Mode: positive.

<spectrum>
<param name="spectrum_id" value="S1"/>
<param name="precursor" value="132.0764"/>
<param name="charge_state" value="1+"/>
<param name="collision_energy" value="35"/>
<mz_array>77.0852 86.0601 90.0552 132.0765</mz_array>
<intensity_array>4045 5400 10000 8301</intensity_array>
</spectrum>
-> Likely formula C4H9N3O2 ([M+H]+, ion C4H10N3O2+). Observed at 18.3 min.
Ranked candidates for C4H9N3O2 [M+H]+: 38% Creatine, CN(CC(=O)O)C(=N)N; 7% 2-carbamimidamidopropanoic acid, CC(NC(=N)N)C(=O)O; 4% 3-(hydrazinylmethylideneamino)propanoic acid, NN=CNCCC(=O)O; 51% other

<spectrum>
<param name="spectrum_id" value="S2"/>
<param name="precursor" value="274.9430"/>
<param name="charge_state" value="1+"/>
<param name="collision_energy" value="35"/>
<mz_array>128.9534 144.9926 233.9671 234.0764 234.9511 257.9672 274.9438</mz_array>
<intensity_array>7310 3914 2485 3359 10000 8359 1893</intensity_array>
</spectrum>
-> Reads as inorganic or metal-containing ion. Observed at 18.8 min.

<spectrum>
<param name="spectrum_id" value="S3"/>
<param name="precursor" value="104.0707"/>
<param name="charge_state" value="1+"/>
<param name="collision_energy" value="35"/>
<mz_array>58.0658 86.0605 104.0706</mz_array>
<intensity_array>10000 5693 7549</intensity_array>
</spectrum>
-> Tentatively 3-aminoisobutanoic acid, CC(CN)C(=O)O or a related isomer (C4H9NO2, [M+H]+). Observed at 19.0 min.
Ranked candidates for C4H9NO2 [M+H]+: 50% 3-aminoisobutanoic acid, CC(CN)C(=O)O; 50% other

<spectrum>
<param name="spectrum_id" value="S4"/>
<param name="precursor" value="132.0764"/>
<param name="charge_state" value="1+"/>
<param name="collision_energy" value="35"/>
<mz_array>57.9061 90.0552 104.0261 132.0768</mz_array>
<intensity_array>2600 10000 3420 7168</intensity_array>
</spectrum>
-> Likely formula C4H9N3O2 ([M+H]+, ion C4H10N3O2+). Observed at 19.3 min.
Ranked candidates for C4H9N3O2 [M+H]+: 36% Creatine, CN(CC(=O)O)C(=N)N; 7% 2-carbamimidamidopropanoic acid, CC(NC(=N)N)C(=O)O; 57% other

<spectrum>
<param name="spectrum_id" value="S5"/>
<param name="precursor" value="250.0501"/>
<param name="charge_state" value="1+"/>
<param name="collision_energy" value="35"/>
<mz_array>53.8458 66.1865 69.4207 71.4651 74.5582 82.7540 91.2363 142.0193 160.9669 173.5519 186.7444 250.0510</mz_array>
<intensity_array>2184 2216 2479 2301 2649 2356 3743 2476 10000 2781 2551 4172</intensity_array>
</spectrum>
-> Ion formula C7H17KNO4S+; adduct and structure open. Another ion of the same compound would help confirm this. Much of the strong signal is not assigned to this ion. Observed at 19.4 min.

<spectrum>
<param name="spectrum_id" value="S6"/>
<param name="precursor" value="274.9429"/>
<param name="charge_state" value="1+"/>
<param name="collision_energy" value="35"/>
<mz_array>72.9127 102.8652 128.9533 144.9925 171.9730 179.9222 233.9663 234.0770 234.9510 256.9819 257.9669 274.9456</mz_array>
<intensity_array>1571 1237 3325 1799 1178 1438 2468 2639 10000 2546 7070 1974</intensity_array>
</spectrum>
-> Reads as inorganic or metal-containing ion. Observed at 19.5 min.

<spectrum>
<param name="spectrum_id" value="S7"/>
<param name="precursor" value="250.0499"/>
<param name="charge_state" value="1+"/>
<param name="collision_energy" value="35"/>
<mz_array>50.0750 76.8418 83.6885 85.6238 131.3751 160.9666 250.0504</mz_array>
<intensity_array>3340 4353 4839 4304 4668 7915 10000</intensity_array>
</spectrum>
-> Ion formula C7H17KNO4S+; adduct and structure open. Another ion of the same compound would help confirm this. Much of the strong signal is not assigned to this ion. Observed at 19.8 min.

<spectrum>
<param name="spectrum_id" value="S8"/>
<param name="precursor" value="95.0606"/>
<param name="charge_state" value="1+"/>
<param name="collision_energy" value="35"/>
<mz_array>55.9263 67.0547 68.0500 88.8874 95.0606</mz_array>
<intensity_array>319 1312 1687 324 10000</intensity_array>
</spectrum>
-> Ion formula C5H7N2+; adduct and structure open. A better scan would help confirm this. Observed at 20.4 min.

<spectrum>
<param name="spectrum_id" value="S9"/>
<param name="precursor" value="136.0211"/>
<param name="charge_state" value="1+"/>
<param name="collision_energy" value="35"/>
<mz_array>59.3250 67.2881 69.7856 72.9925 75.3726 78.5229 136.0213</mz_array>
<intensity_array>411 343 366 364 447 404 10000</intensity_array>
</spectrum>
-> Best ion formula, uncertain: C7H6NS+. A better scan would help confirm this. The spectrum may be mixed. Observed at 20.8 min.

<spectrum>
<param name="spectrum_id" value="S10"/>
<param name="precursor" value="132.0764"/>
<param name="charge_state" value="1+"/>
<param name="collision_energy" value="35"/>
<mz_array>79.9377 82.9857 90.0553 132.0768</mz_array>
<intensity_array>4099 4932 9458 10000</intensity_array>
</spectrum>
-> Likely formula C4H9N3O2 ([M+H]+, ion C4H10N3O2+). Observed at 21.0 min.
Ranked candidates for C4H9N3O2 [M+H]+: 32% Creatine, CN(CC(=O)O)C(=N)N; 5% 2-carbamimidamidopropanoic acid, CC(NC(=N)N)C(=O)O; 63% other

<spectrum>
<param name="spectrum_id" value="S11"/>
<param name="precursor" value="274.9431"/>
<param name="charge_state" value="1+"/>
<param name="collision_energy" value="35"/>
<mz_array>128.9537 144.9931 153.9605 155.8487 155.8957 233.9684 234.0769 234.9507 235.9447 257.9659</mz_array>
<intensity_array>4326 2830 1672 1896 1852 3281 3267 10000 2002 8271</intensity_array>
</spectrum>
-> Reads as inorganic or metal-containing ion. Observed at 21.2 min.

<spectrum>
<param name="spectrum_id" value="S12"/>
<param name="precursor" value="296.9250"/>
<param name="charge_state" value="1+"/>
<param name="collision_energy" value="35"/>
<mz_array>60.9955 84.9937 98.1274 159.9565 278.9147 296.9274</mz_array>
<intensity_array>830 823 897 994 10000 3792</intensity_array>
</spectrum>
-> Reads as inorganic or metal-containing ion. Observed at 21.2 min.

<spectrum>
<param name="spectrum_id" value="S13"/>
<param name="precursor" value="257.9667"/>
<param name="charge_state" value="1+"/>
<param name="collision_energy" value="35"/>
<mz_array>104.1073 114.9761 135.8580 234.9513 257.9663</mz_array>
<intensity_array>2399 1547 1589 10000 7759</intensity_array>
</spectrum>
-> Reads as inorganic or metal-containing ion. Observed at 21.3 min.

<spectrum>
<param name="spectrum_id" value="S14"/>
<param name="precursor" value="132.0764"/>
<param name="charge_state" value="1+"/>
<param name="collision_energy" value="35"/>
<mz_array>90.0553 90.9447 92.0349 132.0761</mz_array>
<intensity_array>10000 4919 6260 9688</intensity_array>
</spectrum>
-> Likely formula C4H9N3O2 ([M+H]+, ion C4H10N3O2+). Observed at 21.8 min.

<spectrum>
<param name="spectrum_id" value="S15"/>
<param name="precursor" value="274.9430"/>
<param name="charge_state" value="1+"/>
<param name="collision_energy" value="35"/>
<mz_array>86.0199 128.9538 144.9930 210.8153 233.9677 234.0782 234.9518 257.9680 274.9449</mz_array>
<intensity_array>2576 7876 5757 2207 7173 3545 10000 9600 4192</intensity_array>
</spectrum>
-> Reads as inorganic or metal-containing ion. Observed at 22.0 min.

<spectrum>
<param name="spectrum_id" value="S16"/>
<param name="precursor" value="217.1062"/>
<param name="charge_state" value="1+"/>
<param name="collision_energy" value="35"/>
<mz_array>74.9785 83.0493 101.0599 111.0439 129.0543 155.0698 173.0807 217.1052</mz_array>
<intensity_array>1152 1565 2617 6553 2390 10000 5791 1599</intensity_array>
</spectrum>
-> Likely formula C10H16O5 ([M+H]+, ion C10H17O5+). Observed at 22.1 min.
Ranked candidates: 30% Lactone G (AA-DEG), O=C1CCCCC(=O)OCCOCCO1 as [M+H]+; 17% bis(2-hydroxyethyl) hexanedioate, O=C(CCCCC(=O)OCCO)OCCO as [M+H-H2O]+; 53% other

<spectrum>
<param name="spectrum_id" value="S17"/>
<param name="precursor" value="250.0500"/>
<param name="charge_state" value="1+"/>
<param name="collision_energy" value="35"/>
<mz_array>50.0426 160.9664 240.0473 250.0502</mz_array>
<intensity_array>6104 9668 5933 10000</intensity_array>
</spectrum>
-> Ion formula C7H17KNO4S+; adduct and structure open. Another ion of the same compound would help confirm this. Observed at 22.6 min.

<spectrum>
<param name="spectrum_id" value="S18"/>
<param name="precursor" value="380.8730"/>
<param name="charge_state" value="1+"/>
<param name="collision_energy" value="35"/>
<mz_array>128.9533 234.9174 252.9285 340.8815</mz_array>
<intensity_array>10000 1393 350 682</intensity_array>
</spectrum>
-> Reads as inorganic or metal-containing ion. Observed at 22.8 min.

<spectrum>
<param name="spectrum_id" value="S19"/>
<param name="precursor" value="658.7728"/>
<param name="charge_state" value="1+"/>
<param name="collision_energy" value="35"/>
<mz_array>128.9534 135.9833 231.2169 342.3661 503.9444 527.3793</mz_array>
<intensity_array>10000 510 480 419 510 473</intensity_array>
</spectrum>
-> Reads as inorganic or metal-containing ion. Observed at 22.9 min.

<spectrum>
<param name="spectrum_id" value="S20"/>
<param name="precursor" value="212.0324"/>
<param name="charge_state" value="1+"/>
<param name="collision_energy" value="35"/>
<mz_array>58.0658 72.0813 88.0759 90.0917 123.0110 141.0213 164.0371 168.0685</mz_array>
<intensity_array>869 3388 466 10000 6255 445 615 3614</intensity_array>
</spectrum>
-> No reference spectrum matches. No formula scored well. By mass alone: 72.0813 C4H10N+, 58.0658 C3H8N+. The spectrum may be mixed. Observed at 22.9 min.

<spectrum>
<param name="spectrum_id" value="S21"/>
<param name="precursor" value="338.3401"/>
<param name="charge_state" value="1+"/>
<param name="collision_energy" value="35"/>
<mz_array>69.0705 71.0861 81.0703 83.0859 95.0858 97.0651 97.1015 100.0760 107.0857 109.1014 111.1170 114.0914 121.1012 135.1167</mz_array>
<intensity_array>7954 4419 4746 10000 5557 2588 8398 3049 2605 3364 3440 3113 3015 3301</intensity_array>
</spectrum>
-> Likely formula C22H43NO ([M+H]+, ion C22H44NO+). Observed at 23.1 min.

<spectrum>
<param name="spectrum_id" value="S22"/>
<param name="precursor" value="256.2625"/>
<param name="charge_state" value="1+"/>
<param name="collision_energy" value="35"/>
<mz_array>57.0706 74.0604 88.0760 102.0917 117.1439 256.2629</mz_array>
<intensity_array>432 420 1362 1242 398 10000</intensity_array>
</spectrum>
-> Likely Palmitamide, CCCCCCCCCCCCCCCC(N)=O or a close isomer (C16H33NO, [M+H]+). Observed at 23.2 min.
Ranked candidates for C16H33NO [M+H]+: 44% Palmitamide, CCCCCCCCCCCCCCCC(N)=O; 56% other

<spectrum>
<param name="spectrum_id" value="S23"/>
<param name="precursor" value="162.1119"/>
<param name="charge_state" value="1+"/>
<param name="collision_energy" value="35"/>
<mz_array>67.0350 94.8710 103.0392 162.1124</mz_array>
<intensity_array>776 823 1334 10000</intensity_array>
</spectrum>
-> Ion formula C7H16NO3+; adduct and structure open. Observed at 23.3 min.

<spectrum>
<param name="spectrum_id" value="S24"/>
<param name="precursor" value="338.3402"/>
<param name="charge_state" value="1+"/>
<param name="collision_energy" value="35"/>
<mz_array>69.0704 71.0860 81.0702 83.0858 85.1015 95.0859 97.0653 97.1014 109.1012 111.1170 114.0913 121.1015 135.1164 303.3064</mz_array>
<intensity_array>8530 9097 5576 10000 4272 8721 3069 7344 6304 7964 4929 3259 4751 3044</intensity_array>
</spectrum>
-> Likely the lipid FA 22:1 amide (C22H43NO, [M+H]+). Observed at 23.5 min.

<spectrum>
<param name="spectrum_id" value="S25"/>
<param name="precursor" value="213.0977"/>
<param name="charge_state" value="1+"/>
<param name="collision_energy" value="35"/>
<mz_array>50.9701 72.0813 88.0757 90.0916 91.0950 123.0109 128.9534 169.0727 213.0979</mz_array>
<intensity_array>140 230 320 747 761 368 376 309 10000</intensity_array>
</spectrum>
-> Ion formula C7H18NO4S+; adduct and structure open. Likely class: Organic sulfonic acids and derivatives. The selected precursor is its M+1 isotope peak. Observed at 23.6 min.

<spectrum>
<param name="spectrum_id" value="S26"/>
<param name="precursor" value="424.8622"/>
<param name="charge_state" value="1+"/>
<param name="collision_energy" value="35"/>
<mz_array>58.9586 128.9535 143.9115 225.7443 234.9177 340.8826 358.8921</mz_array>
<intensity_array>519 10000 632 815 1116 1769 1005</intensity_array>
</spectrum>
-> Reads as inorganic or metal-containing ion. Observed at 23.8 min.

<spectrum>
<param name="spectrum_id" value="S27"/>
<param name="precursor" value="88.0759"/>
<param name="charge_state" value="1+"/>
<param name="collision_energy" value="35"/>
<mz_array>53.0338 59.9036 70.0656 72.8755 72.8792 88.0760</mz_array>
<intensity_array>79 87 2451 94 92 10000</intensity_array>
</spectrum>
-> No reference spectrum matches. Candidate ion formulas, none certain: C4H10NO+, score 0.64. Top candidate: [M+H]+ of C4H9NO. Precursor loses H2O to 70.0656. By mass alone: 70.0656 C4H8N+. Observed at 24.0 min.

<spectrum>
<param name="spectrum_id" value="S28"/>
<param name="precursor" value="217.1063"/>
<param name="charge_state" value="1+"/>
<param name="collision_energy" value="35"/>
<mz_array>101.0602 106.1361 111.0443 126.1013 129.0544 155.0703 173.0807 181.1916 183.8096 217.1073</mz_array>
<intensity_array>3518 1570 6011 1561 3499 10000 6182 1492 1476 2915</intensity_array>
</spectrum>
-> Likely formula C10H16O5 ([M+H]+, ion C10H17O5+). Observed at 24.4 min.
Ranked candidates: 30% Lactone G (AA-DEG), O=C1CCCCC(=O)OCCOCCO1 as [M+H]+; 17% bis(2-hydroxyethyl) hexanedioate, O=C(CCCCC(=O)OCCO)OCCO as [M+H-H2O]+; 53% other

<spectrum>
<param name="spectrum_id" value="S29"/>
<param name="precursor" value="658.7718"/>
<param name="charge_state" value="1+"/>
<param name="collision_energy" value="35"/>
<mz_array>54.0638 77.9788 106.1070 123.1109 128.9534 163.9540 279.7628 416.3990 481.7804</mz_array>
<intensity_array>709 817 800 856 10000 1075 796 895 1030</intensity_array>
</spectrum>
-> Reads as inorganic or metal-containing ion. Observed at 24.5 min.

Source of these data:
Organism or sample type: Mus musculus
Acquired on: Thermo Q Exactive Orbitrap
Genotype: Akita (diabetic dam)
Material: placenta
Method: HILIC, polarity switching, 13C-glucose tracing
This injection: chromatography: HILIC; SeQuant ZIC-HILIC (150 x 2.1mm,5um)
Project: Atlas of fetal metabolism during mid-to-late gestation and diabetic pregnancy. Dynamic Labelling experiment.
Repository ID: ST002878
